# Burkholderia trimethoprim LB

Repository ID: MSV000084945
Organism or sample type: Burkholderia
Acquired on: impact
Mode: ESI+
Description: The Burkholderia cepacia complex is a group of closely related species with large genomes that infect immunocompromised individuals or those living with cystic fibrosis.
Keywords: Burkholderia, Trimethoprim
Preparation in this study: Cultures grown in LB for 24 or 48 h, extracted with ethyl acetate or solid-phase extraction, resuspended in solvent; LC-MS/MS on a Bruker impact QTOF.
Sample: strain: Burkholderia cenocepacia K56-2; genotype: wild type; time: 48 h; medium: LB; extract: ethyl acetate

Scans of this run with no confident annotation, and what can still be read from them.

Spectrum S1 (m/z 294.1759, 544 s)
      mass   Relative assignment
   95.0336         27
  106.0258         56 C4H5NNaO+
  108.0412         26 C4H7NNaO+
  110.0576         15 C4H9NNaO+
  122.0569         20 C5H9NNaO+
  144.0433         17  C9H6NO+
  177.1121         44
  178.1176          7
  179.1277        100
  209.1023         41
  210.1080          9
  211.1174         75
  221.1261         42 C10H18N2NaO2+ loss of C3H7NO
  223.1412         98 C10H20N2NaO2+ loss of C3H5NO
  249.1847          7
  264.1804         22
  266.1956         48
  294.1788         19 C13H25N3NaO3+ precursor
-> Ion C13H25N3NaO3+, likely [M+Na]+ of C13H25N3O3; structure open. This ion alone may not settle the call.

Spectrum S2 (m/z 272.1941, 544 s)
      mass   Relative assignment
   73.0513         17
   84.0438         40  C4H6NO+
   84.0802         17  C5H10N+
   86.0595         46  C4H8NO+
   88.0750         30 C4H10NO+
  100.0749         26 C5H10NO+
  112.0751         27 C6H10NO+
  114.0906         14 C6H12NO+
  125.0957         11  C8H13O+
  128.1065          9 C7H14NO+
  155.1294         35
  156.1366         13
  157.1454        100
  189.1350         15
  225.1971          9
  227.2112         44
  242.1978         26
  244.2135         68
-> Ion C13H26N3O3+, likely [M+H]+ of C13H25N3O3; structure open. This scan alone may not settle the call.
Ranked candidates for C13H25N3O3 [M+H]+: CCCCCC=CC(=O)NCC(C(C)C)[N+]([O-])=NO (in silico): 0.14; something else: 0.86

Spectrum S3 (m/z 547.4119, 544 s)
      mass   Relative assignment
   73.0515          4
   86.0594          7  C4H8NO+
   88.0752          2
  100.0751          4
  114.0907          5 C6H12NO+
  128.1065          3
  156.1370          2
  157.1453         31
  158.1489          3
  189.1354          3
  201.1591          3
  214.1792          2
  227.2110         14 C13H27N2O+
  228.2145          2
  242.1981          7
  244.2139        100
  245.2170         16
  274.2116          5 C13H28N3O3+
-> Best ion formula, uncertain: C26H55N6O6+.
Ranked candidates for C13H27N3O3 [2M+H]+: Fragin, CCCCCCCC(=O)NCC(C(C)C)[N+]([O-])=NO: 0.30; something else: 0.70

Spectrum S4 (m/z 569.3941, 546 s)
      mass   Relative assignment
   95.0337          9  C2H7O4+
  108.0414          6 C4H7NNaO+
  110.0573          3
  122.0572          4 C5H9NNaO+
  150.0885          3
  179.1274         22 C8H19O4+
  180.1315          3
  194.1145          2
  211.1173         11
  223.1411         30 C10H20N2NaO2+
  224.1445          4
  266.1962         11
  296.1940        100 C13H27N3NaO3+
  297.1967         15
-> Best ion formula, uncertain: C26H54N6NaO6+.

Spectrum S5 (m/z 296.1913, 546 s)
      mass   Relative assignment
   95.0336         29
  108.0414         26 C4H7NNaO+
  110.0569          8 C4H9NNaO+
  122.0573         19 C5H9NNaO+
  136.0725          4 C6H11NNaO+
  144.0438          5
  150.0885          9 C7H13NNaO+
  179.1273         91
  180.1329          9
  194.1143          8 C9H17NNaO2+
  211.1177         63
  212.1210          7
  223.1412        100 C10H20N2NaO2+ loss of C3H7NO
  224.1445         13
  234.1822          5
  266.1961         41
  267.1984          6
  296.1942         46 C13H27N3NaO3+ precursor
-> Likely Fragin, CCCCCCCC(=O)NCC(C(C)C)[N+]([O-])=NO (C13H27N3O3, [M+Na]+). This ion alone may not settle the call.

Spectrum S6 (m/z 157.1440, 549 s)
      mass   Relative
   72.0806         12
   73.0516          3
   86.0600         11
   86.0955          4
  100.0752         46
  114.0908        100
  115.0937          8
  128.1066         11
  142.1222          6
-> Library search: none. No confident formula. Small ions: 142.1222 C8H16NO+, 128.1066 C7H14NO+, 72.0806 C4H10N+.

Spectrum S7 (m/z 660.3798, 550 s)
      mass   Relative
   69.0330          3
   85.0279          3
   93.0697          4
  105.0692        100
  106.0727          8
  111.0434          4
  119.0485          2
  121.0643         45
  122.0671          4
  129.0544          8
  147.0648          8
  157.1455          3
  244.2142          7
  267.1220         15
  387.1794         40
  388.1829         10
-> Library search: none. Formula candidates: C35H54N3O9+ (97% of fragment height). Small ions: 129.0544 C6H9O3+, 105.0692 C8H9+.

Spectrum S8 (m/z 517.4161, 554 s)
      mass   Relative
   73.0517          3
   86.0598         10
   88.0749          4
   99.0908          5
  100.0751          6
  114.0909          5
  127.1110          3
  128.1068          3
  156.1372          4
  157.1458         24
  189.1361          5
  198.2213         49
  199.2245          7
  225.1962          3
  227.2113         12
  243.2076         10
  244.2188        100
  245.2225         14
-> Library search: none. Formula candidates: C28H57N2O6+ (85% of fragment height). Small ions: 114.0909 C6H12NO+, 86.0598 C4H8NO+.

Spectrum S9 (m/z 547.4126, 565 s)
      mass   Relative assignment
   73.0516          4
   86.0595          8  C4H8NO+
   88.0753          2
  100.0752          4
  114.0908          5 C6H12NO+
  128.1066          3
  156.1377          2
  157.1455         33
  158.1490          3
  189.1353          3
  201.1594          3
  214.1797          3
  227.2113         15 C13H27N2O+
  228.2144          2
  244.2141        100
  245.2171         15
  274.2118          5 C13H28N3O3+
-> Best ion formula, uncertain: C26H55N6O6+.
Ranked candidates for C13H27N3O3 [2M+H]+: Fragin, CCCCCCCC(=O)NCC(C(C)C)[N+]([O-])=NO: 0.30; something else: 0.70

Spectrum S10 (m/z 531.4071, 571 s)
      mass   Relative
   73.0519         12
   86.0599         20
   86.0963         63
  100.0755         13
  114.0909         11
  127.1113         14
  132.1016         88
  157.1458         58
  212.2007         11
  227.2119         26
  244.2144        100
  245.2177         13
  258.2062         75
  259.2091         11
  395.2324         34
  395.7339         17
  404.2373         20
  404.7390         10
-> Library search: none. No confident formula. Small ions: 132.1016 C6H14NO2+, 127.1113 C8H15O+, 100.0755 C5H10NO+, 86.0963 C5H12N+, 86.0599 C4H8NO+. Commonly read as 86.0963 (leucine or isoleucine immonium), though other structures fit.

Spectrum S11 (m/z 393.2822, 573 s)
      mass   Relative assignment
  209.1297         10
  218.1276          3
  275.1740          5 C16H23N2O2+
  292.2008         14 C16H26N3O2+
  293.1862          9 C16H25N2O3+
  302.1856         18 C19H26O3+•
  376.2593        100 C21H34N3O3+ loss of NH3
  377.2619         20
-> Tentatively CC(C)(C)C(=O)Nc1cc(NC(=O)C(C)(C)C)cc(NC(=O)C(C)(C)C)c1 (C21H33N3O3, [M+NH4]+). Class: Benzene and substituted derivatives.
Ranked candidates for C21H33N3O3 [M+NH4]+: CC(C)(C)C(=O)Nc1cc(NC(=O)C(C)(C)C)cc(NC(=O)C(C)(C)C)c1: 0.51; N-[3,5-bis(2-methylbutanoylamino)phenyl]-2-methylbutanamide, CCC(C)C(=O)Nc1cc(NC(=O)C(C)CC)cc(NC(=O)C(C)CC)c1: 0.05; something else: 0.44

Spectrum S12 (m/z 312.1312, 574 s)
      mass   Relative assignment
  140.0490          4  C10H6N+
  167.0599        100 C11H7N2+
  168.0630         10
  181.0760          5 C12H9N2+
  185.0705         72 C11H9N2O+
  186.0735          8
  194.0699          3
  195.0549         17 C12H7N2O+
  213.0654         17 C12H9N2O2+ loss of C5H9NO
  248.1178         12 C16H14N3+ loss of CH2O2 + H2O
  266.1282         68 C16H16N3O+ loss of CH2O2
  267.1315         12
  312.1338         96 C17H18N3O3+ precursor
-> Tentatively CC(C)C(NC(=O)c1cc2c(cn1)[nH]c1ccccc12)C(=O)O (C17H17N3O3, [M+H]+).
Ranked candidates for C17H17N3O3 [M+H]+: CC(C)C(NC(=O)c1cc2c(cn1)[nH]c1ccccc12)C(=O)O: 0.58; CC(C)C(NC(=O)c1nccc2c1[nH]c1ccccc12)C(=O)O (in silico): 0.05; something else: 0.37

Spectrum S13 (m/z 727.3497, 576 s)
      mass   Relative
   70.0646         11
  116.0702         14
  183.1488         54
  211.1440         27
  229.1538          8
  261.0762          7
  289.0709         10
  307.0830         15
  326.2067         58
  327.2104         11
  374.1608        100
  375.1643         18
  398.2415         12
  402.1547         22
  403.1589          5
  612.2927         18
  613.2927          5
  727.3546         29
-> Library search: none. No confident formula. Small ions: 116.0702 C5H10NO2+, 70.0646 C4H8N+.

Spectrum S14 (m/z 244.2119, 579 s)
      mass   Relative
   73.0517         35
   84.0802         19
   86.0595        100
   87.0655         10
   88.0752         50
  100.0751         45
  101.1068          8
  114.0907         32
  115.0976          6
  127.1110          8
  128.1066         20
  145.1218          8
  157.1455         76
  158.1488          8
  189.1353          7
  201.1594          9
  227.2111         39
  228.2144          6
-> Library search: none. No confident formula. Small ions: 101.1068 C5H13N2+.

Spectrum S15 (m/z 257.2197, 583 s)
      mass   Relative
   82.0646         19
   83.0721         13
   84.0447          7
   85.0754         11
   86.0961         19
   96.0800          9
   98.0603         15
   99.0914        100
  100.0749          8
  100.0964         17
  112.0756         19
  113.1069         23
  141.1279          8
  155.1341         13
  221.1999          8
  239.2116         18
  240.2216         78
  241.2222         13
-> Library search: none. No confident formula. Losses from the precursor: H2O to 239.2116. Small ions: 96.0800 C6H10N+.

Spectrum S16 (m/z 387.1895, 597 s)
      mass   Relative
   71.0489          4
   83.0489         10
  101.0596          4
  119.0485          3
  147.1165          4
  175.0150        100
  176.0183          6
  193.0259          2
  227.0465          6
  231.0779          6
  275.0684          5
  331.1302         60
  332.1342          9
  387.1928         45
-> Best ion formula, uncertain: C21H27N2O5+. This scan alone may not settle the call.

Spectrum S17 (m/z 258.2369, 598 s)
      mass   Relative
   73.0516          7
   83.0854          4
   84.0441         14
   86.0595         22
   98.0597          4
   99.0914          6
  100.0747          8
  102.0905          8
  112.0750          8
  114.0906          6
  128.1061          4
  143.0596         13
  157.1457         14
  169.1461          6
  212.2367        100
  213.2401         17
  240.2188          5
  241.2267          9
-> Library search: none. No confident formula.

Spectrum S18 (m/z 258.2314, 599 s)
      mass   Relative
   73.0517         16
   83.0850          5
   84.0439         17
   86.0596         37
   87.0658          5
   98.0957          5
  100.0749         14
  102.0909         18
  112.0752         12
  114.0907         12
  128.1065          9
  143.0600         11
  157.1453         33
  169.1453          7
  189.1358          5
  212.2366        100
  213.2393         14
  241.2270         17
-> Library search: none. No confident formula.

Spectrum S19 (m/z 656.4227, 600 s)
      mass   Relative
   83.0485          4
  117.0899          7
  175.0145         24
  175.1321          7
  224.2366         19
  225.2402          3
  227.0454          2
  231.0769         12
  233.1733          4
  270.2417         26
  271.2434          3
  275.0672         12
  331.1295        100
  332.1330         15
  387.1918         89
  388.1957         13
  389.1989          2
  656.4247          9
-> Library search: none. Formula candidates: C35H63NO8P+ (93% of fragment height). The first would be C35H62NO8P as [M+H]+. Assuming C35H63NO8P+: main product ions: 387.1918 C19H32O6P+, 331.1295 C15H24O6P+, 275.0672 C11H16O6P+, 270.2417 C16H32NO2+, 233.1733 C12H25O4+, 231.0769 C10H16O4P+, 224.2366 C15H30N+, 175.1321 C9H19O3+, 175.0145 C6H8O4P+, 117.0899 C6H13O2+, 83.0485 C5H7O+.

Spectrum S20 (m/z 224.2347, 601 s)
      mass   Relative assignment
   67.0537          7    C5H7+
   81.0694         11    C6H9+
   83.0848          6   C6H11+
   84.0803         19  C5H10N+
   95.0847         15   C7H11+
  100.1112         20  C6H14N+
  101.1066         10
  109.1009          8   C8H13+
  127.1104         10
  144.1375          8
  156.1374          5
  167.1528          5
  209.1995          5
  224.2364        100 C15H30N+ precursor
-> Ion C15H30N+, likely [M+H]+ of C15H29N; structure open.

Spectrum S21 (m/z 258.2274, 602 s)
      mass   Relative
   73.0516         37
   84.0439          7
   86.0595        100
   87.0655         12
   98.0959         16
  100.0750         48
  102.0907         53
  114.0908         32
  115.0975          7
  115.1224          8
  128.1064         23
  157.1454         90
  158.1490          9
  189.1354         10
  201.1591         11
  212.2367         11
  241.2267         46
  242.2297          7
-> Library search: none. No confident formula. Small ions: 115.1224 C6H15N2+, 115.0975 C4H11N4+.

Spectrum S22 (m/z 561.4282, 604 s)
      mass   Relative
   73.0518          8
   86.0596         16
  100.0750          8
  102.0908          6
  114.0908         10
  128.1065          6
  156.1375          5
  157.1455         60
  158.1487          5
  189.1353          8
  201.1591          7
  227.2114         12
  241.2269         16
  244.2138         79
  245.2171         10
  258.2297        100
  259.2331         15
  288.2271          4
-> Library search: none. No confident formula. Small ions: 128.1065 C7H14NO+, 86.0596 C4H8NO+.

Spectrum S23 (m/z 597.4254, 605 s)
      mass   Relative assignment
   95.0337         10  C2H7O4+
  108.0413          7 C4H7NNaO+
  122.0572          5 C5H9NNaO+
  124.0727          3
  150.0884          3
  179.1273         23 C8H19O4+
  180.1313          3
  194.1146          3
  211.1173         12
  223.1410         36 C10H20N2NaO2+
  224.1441          4
  280.2118          8
  310.2096        100 C14H29N3NaO3+
  311.2127         15
-> Best ion formula, uncertain: C28H58N6NaO6+. This ion alone may not settle the call.

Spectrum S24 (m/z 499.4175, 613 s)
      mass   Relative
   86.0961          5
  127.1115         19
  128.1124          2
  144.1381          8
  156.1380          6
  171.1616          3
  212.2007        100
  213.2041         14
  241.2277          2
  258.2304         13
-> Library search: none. Formula candidates: C27H55N4O4+ (83% of fragment height). Small ions: 156.1380 C9H18NO+, 144.1381 C8H18NO+, 127.1115 C8H15O+.

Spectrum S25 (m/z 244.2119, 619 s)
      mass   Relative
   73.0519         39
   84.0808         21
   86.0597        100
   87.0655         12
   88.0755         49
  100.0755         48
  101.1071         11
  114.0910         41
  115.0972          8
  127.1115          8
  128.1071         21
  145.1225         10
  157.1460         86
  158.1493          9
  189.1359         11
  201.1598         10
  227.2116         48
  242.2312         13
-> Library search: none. No confident formula. Small ions: 101.1071 C5H13N2+.
